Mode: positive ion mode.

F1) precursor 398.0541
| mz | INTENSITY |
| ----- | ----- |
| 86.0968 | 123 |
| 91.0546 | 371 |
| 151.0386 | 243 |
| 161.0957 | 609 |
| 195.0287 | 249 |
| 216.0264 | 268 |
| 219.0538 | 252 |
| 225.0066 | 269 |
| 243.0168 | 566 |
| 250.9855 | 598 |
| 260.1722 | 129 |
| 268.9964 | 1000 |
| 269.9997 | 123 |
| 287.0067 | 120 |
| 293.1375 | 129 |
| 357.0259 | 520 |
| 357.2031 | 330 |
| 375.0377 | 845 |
No confident formula. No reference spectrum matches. tR 1929 s.

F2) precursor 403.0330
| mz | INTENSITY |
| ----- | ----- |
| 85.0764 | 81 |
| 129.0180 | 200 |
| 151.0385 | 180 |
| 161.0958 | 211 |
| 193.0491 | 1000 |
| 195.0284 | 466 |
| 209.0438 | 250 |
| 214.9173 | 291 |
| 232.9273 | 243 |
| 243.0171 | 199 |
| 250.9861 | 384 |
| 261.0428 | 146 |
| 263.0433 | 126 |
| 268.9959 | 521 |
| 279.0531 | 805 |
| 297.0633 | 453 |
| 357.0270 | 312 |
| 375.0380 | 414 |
By mass alone: 151.0385 C8H7O3+, 129.0180 C5H5O4+. No confident formula. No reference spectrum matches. tR 1929 s.

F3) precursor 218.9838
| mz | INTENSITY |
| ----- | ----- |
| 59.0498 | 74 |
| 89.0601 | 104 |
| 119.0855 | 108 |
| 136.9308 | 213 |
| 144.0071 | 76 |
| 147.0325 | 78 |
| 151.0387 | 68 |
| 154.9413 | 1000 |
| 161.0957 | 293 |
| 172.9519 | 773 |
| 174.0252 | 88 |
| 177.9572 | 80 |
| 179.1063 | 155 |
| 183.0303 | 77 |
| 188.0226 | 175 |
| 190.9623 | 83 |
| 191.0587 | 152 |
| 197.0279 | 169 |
No confident formula. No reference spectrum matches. tR 1930 s.

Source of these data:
Species: Aspergillus wentii
Mass spectrometer: Q Exactive
Study: FAC-MS A terreus
Keywords: FAC-MS
Accession: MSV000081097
